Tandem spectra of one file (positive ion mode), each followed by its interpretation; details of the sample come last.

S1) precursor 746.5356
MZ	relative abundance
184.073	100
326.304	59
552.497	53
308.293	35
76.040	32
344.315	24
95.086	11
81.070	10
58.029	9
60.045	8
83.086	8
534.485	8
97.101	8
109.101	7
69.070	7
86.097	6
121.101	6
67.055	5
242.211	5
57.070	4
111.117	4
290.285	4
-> By mass alone: 121.101 C9H13+, 109.101 C8H13+, 97.101 C7H13+, 95.086 C7H11+, 86.097 C5H12N+, 83.086 C6H11+, 81.070 C6H9+, 76.040 C2H6NO2+, 69.070 C5H9+, 67.055 C5H7+, 58.029 C2H4NO+. Observed at 1386 s.

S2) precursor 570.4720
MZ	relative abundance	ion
76.040	100	C2H6NO2+
89.060	31
133.085	19
312.253	18	C18H34NO3+
308.293	16	C20H38NO+
326.302	12
95.085	11	C7H11+
97.101	10	C7H13+
57.070	9	C4H9+
109.101	9	C8H13+
135.116	9	C10H15+
71.086	9	C5H11+
219.210	8	C16H27+
81.070	8	C6H9+
83.086	8	C6H11+
123.117	7	C9H15+
121.101	6	C9H13+
552.496	6
67.055	6	C5H7+
85.101	6	C6H13+
58.029	6	C2H4NO+
177.112	6
-> Tentative composition C33H64NO6+. A better scan would help confirm this. Observed at 1389 s.

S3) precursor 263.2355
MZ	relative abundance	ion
263.236	100	C18H31O+ (precursor)
95.086	22	C7H11+
81.070	20	C6H9+
109.101	16	C8H13+
67.055	10	C5H7+
245.225	10	C18H29+ (H2O lost)
83.086	9	C6H11+
123.116	9	C9H15+
69.070	9	C5H9+
121.101	7	C9H13+
149.132	6	C11H17+
135.116	6	C10H15+
97.101	6	C7H13+
107.085	6	C8H11+
161.132	5	C12H17+
133.101	5	C10H13+
163.147	5	C12H19+
147.116	4	C11H15+
93.070	4	C7H9+
57.070	3	C4H9+
55.055	3	C4H7+
137.132	3	C10H17+
-> Composition C18H31O+; not identified further. Likely class: Fatty Acyls. Observed at 1390 s.

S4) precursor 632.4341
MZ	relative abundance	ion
438.392	100	C27H52NO3+
228.195	16	C13H26NO2+
228.231	13
210.184	11	C13H24NO+
420.381	7	C27H50NO2+
246.205	5	C13H28NO3+
60.045	3
614.423	2
184.073	2
-> Tentative composition C33H62NO10+. Observed at 1403 s.

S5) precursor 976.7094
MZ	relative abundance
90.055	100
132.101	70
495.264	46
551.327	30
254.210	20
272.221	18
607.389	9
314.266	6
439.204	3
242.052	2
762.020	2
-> By mass alone: 132.101 C6H14NO2+, 90.055 C3H8NO2+. Observed at 1405 s.

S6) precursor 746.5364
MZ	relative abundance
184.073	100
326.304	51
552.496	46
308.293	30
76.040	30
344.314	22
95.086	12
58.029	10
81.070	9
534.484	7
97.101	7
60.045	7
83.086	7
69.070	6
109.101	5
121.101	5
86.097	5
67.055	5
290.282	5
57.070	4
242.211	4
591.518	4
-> By mass alone: 109.101 C8H13+, 97.101 C7H13+, 95.086 C7H11+, 83.086 C6H11+, 81.070 C6H9+, 76.040 C2H6NO2+, 69.070 C5H9+, 60.045 C2H6NO+. Observed at 1407 s.

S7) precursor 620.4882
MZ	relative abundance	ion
334.239	100	C17H36NO3S+
352.250	44	C17H38NO4S+
124.006	22	C2H6NO3S+
584.468	12	C34H66NO4S+ (2 H2O lost)
184.073	12	C9H12O4+•
479.370	11
109.101	9	C8H13+
95.086	5	C7H11+
81.070	5	C6H9+
602.478	5	C34H68NO5S+ (H2O lost)
97.101	4
83.086	4
252.267	3
67.055	3
123.117	3
57.070	3
69.070	3
426.319	2
71.086	2
-> [M+H]+ of C34H69NO6S; a weak lead is Sulfobacin A, CC(C)CCCCCCCCCCCC(O)CC(=O)NC(CS(=O)(=O)O)C(O)CCCCCCCCCCCC(C)C or something close to it. Likely class: Fatty Acyls. Observed at 1413 s.
Chance of each structure for C34H69NO6S [M+H]+: Sulfobacin A, CC(C)CCCCCCCCCCCC(O)CC(=O)NC(CS(=O)(=O)O)C(O)CCCCCCCCCCCC(C)C, p=0.55; CCCCCCCCCCCCCCCC(O)C(=O)NC(CS(=O)(=O)O)C(O)CCCCCCCCCCCCCC, p=0.09; none of these, p=0.36

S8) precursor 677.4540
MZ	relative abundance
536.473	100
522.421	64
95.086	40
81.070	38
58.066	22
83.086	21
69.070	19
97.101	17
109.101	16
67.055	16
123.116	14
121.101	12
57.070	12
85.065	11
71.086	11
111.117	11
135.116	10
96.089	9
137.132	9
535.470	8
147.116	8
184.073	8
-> By mass alone: 147.116 C11H15+, 137.132 C10H17+, 135.116 C10H15+, 123.116 C9H15+, 121.101 C9H13+, 111.117 C8H15+, 109.101 C8H13+, 97.101 C7H13+, 95.086 C7H11+, 85.065 C5H9O+, 83.086 C6H11+, 81.070 C6H9+, 71.086 C5H11+, 69.070 C5H9+, 67.055 C5H7+, 58.066 C3H8N+, 57.070 C4H9+. Observed at 1413 s.

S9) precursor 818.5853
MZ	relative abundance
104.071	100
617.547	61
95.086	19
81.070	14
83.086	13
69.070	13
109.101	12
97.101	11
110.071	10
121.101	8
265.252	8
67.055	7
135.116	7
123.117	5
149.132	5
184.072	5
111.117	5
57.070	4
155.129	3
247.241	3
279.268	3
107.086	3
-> By mass alone: 149.132 C11H17+, 135.116 C10H15+, 123.117 C9H15+, 121.101 C9H13+, 110.071 C5H8N3+, 109.101 C8H13+, 104.071 C4H10NO2+, 97.101 C7H13+, 95.086 C7H11+, 83.086 C6H11+, 81.070 C6H9+, 69.070 C5H9+, 67.055 C5H7+. Observed at 1414 s.

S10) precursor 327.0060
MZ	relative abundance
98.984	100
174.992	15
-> Tentative composition C9H19Cl3O4P+. Observed at 1416 s.

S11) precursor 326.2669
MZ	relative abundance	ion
98.984	100
97.101	65	C7H13+
83.086	63	C6H11+
95.086	61	C7H11+
81.070	59	C6H9+
135.116	46	C10H15+
121.101	45	C9H13+
69.070	43	C5H9+
109.101	32	C8H13+
111.117	28	C8H15+
149.132	24	C11H17+
233.225	24	C17H29+ (C2H7NO3 lost)
57.070	22	C4H9+
67.055	21	C5H7+
123.117	20	C9H15+
71.086	19	C5H11+
55.018	16	C3H3O+
174.992	15
163.147	14	C12H19+
137.132	14	C10H17+
55.055	13	C4H7+
62.061	12	C2H8NO+
-> Composition C19H36NO3+; not identified further. Likely class: Carboxylic acids and derivatives. Observed at 1416 s.

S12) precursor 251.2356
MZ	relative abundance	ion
98.984	100
59.050	43	C3H7O+
81.070	28	C6H9+
95.086	28	C7H11+
83.086	22	C6H11+
69.070	19	C5H9+
97.101	17	C7H13+
121.101	17	C9H13+
109.101	15	C8H13+
135.116	15	C10H15+
251.236	14	C17H31O+ (precursor)
67.055	12	C5H7+
233.225	9	C17H29+ (H2O lost)
57.070	9	C4H9+
89.060	8
57.034	8	C3H5O+
123.116	8	C9H15+
55.055	7	C4H7+
149.132	7	C11H17+
137.132	7	C10H17+
107.086	6	C8H11+
93.070	6	C7H9+
-> Composition C17H31O+; not identified further. Observed at 1419 s.

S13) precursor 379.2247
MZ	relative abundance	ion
187.074	100	C12H11O2+
121.101	50	C9H13+
175.148	45	C13H19+
253.121	27	C17H17O2+
135.116	25	C10H15+
95.085	22	C7H11+
225.089	21
119.085	18	C9H11+
81.070	17	C6H9+
93.070	16	C7H9+
199.076	14	C13H11O2+
109.101	10	C8H13+
147.116	9	C11H15+
227.106	8	C15H15O2+
213.090	8	C14H13O2+
107.085	6	C8H11+
149.132	6	C11H17+
379.225	5	C25H31O3+ (precursor)
187.148	5	C14H19+
239.105	5	C16H15O2+
171.117	5	C13H15+
139.111	5	C9H15O+
-> Tentative composition C25H31O3+. Observed at 1419 s.

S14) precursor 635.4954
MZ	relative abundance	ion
145.060	100	C5H9N2O3+
395.289	16	C22H39N2O4+
393.273	12	C22H37N2O4+
494.390	12
184.073	11	C9H12O4+•
411.284	7	C22H39N2O5+
413.299	7	C22H41N2O5+
95.086	6	C7H11+
81.070	6	C6H9+
116.034	5	C4H6NO3+
83.086	3
121.101	3
69.070	3
109.101	3
67.055	3
97.101	3
123.116	3
187.071	3
135.116	2
171.039	2
-> Tentative composition C37H67N2O6+. Observed at 1426 s.
Chance of each structure for C37H68N2O7 [M+H-H2O]+: CC(C)CCCCCCCC=CCCC(=O)OC(CCCCCCCCCCCC(C)C)CC(=O)NCC(=O)NC(CO)C(=O)O, p=0.25; CCCCCCCC=CC(CCCCCCC(=O)NCC(=O)NC(CO)C(=O)O)OC(=O)CCCCCCCCCCCCCC, p=0.07; none of these, p=0.68

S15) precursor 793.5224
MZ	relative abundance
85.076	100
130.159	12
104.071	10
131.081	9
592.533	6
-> By mass alone: 131.081 C5H11N2O2+, 130.159 C8H20N+, 104.071 C4H10NO2+, 85.076 C4H9N2+. Observed at 1428 s.

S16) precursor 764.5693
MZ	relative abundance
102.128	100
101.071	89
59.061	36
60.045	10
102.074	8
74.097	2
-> By mass alone: 102.128 C6H16N+, 101.071 C4H9N2O+, 60.045 C2H6NO+, 59.061 C2H7N2+. Observed at 1431 s.

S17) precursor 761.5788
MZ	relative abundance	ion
184.073	100	C5H15NO4P+
606.542	18
185.076	14
83.086	10	C6H11+
81.070	9	C6H9+
95.086	9	C7H11+
589.516	8
97.101	6	C7H13+
69.070	6	C5H9+
58.066	6	C3H8N+
109.101	5	C8H13+
605.536	5
121.101	5	C9H13+
135.116	5	C10H15+
86.097	5	C5H12N+
67.055	3
123.116	3
604.535	3
96.089	3
266.254	3
99.092	3
149.132	3
-> Tentative composition C41H82N2O8P+. Observed at 1435 s.

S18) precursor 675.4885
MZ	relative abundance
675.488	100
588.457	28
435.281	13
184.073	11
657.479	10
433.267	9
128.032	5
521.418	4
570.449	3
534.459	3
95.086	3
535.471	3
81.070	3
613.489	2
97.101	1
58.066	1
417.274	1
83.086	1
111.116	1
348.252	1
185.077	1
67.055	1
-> Formula candidates: C37H68N2NaO7+ 0.73. Top candidate: [M+Na]+ of C37H68N2O7. Under C37H68N2NaO7+: fragment formulas: 657.479 C37H66N2NaO6+, 613.489 C36H66N2NaO4+, 588.457 C34H63NNaO5+, 535.471 C34H63O4+, 435.281 C22H40N2NaO5+, 433.267 C22H38N2NaO5+, 184.073 C10H11NNaO+, 128.032 C3H7NNaO3+, 97.101 C7H13+, 95.086 C7H11+, 81.070 C6H9+, 58.066 C3H8N+. Precursor loses H2O to 657.479. Observed at 1435 s.

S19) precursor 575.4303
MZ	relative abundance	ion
95.086	100	C7H11+
109.101	88	C8H13+
69.070	84	C5H9+
81.070	77	C6H9+
83.086	76	C6H11+
97.101	70	C7H13+
319.318	61
57.070	53	C4H9+
67.055	48	C5H7+
318.314	38
123.116	37	C9H15+
111.117	34	C8H15+
121.101	28	C9H13+
71.086	27	C5H11+
135.116	25	C10H15+
55.055	22	C4H7+
137.132	19	C10H17+
85.101	17	C6H13+
66.888	15
149.132	14	C11H17+
151.148	14	C11H19+
93.070	14	C7H9+
-> Tentative composition C32H63O6S+. Another ion of the same compound would help confirm this. Observed at 1435 s.

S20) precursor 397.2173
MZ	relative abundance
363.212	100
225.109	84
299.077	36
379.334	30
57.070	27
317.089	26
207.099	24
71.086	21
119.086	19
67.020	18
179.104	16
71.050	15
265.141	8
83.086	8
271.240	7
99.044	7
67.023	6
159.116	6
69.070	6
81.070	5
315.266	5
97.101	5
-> C19H34NaO7+; most likely C19H34O7 as [M+Na]+. No structure assigned. Observed at 1446 s.

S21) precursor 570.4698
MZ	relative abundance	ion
76.040	100	C2H6NO2+
312.252	23	C18H34NO3+
97.101	10	C7H13+
81.070	10	C6H9+
219.209	10
121.101	9	C9H13+
135.116	8	C10H15+
83.086	8	C6H11+
109.101	8	C8H13+
163.148	7	C12H19+
123.117	6	C9H15+
149.132	6	C11H17+
237.221	6	C16H29O+
69.070	5	C5H9+
137.132	3
111.117	3
57.070	3
308.293	3
95.086	2
107.085	2
184.073	2
71.086	2
-> C33H64NO6+; most likely C33H63NO6 as [M+H]+. No structure assigned. Likely class: Carboxylic acids and derivatives. Observed at 1449 s.

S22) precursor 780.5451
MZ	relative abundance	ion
603.532	100
625.514	92
120.966	57
118.122	27	C6H16NO+
184.072	23
178.023	15	C3H10NNaO4P+
95.085	15	C7H11+
265.251	13	C18H33O+
104.107	11	C5H14NO+
604.526	9	C36H71NNaO4+
441.235	8
81.070	8	C6H9+
97.101	8	C7H13+
83.085	8	C6H11+
69.070	7	C5H9+
86.096	4
121.101	3
67.884	3
459.241	3
109.101	3
247.240	3
149.133	3
-> C42H80NNaO8P+; most likely C42H80NO8P as [M+Na]+. No structure assigned. Likely class: Glycerophospholipids. Observed at 1454 s.
Chance of each structure for C42H80NO8P [M+Na]+: PE-NMe(18:1(11Z)/18:1(9Z)), CCCCCCC=CCCCCCCCCCC(=O)OCC(COP(=O)(O)OCCNC)OC(=O)CCCCCCCC=CCCCCCCCC, p=0.15; PE-NMe(16:0/20:2(11Z,14Z)), CCCCCC=CCC=CCCCCCCCCCC(=O)OC(COC(=O)CCCCCCCCCCCCCCC)COP(=O)(O)OCCNC, p=0.04; PE-NMe(20:2(11Z,14Z)/16:0), CCCCCC=CCC=CCCCCCCCCCC(=O)OCC(COP(=O)(O)OCCNC)OC(=O)CCCCCCCCCCCCCCC, p=0.04; none of these, p=0.77

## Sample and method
Source: Lutibacter flavus
MS platform: Q Exactive Plus
Preparation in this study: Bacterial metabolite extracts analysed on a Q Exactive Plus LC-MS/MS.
Material: bacterial metabolite extract
Setting: Wadden Sea isolate
Dataset: microbeMASST submission MPI Bremen
Tags: Bacteria, Metabolite extract
MassIVE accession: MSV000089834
